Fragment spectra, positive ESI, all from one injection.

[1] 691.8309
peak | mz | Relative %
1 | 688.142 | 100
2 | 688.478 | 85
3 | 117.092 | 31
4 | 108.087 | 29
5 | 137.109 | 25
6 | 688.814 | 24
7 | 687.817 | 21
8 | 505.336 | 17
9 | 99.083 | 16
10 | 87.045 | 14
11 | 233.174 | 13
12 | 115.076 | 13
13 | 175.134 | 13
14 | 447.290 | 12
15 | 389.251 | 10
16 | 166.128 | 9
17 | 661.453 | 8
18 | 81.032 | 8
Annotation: By mass alone: 137.109 C8H13N2+, 87.045 C4H7O2+. No confident formula. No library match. tR 11.4 min.

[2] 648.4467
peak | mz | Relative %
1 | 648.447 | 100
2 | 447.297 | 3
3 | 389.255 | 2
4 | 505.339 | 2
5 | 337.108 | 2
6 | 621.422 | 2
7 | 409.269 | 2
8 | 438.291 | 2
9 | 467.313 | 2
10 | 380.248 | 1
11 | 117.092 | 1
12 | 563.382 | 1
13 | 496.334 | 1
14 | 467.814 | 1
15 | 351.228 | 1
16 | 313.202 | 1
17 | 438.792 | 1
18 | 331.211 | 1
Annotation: Candidate ion formulas, none certain: C37H62NO8+ (86% of fragment height). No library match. tR 10.6 min.

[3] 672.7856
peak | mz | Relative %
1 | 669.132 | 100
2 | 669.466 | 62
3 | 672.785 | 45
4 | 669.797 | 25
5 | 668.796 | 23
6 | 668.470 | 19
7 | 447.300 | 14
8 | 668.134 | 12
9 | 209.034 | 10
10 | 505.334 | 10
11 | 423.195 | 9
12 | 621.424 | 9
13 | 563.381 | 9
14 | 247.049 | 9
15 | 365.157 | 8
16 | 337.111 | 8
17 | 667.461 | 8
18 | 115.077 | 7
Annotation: By mass alone: 115.077 C6H11O2+. No confident formula. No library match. tR 11.0 min.

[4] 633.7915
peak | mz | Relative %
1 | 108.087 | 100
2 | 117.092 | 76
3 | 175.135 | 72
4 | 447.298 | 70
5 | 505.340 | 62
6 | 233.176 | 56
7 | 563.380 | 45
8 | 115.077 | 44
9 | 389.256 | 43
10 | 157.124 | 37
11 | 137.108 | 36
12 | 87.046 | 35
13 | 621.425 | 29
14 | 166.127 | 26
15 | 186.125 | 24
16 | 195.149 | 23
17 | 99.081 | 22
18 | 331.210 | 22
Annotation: By mass alone: 137.108 C8H13N2+, 115.077 C6H11O2+, 87.046 C4H7O2+. No confident formula. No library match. tR 10.7 min.

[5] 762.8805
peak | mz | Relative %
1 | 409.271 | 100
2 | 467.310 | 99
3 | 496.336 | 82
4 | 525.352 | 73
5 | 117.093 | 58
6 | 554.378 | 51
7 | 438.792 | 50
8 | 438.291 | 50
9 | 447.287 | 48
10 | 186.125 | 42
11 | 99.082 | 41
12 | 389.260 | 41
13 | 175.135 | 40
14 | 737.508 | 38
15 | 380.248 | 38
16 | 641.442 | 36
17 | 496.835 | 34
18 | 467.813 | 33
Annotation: By mass alone: 117.093 C6H13O2+, 99.082 C6H11O+. No confident formula. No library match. tR 10.2 min.

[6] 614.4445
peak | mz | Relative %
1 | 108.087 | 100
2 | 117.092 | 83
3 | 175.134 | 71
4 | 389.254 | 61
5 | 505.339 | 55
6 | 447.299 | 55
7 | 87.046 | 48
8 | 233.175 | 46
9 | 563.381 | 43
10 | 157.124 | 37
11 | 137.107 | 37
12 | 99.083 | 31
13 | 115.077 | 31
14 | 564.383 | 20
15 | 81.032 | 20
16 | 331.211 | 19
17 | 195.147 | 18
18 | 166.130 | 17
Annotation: By mass alone: 115.077 C6H11O2+, 87.046 C4H7O2+. No confident formula. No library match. tR 10.5 min.

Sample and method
Mass spectrometer: maXis
Study design: Test of swab sampling for the International Space Station project. Swabs were loaded at different dose levels and compared with transfer controls, plate blanks and pooled QC samples.
Sample: material: swab
Dataset: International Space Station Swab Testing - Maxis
